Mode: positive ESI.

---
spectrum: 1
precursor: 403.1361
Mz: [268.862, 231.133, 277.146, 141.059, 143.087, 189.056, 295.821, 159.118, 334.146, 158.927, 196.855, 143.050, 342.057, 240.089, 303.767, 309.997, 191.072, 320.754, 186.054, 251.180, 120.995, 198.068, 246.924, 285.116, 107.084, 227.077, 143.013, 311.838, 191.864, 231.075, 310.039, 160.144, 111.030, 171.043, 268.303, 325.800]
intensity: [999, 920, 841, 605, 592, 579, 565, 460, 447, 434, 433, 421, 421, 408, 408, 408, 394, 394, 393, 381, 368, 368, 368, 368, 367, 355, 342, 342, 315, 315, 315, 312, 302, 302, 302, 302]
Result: Tentative composition C19H24NaO8+. This ion alone may not settle the call. Much of the strong signal is not assigned to this ion. Eluted at 5.3 min. Collision energy 15.

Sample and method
Acquired on: Waters SYNAPT G2-S
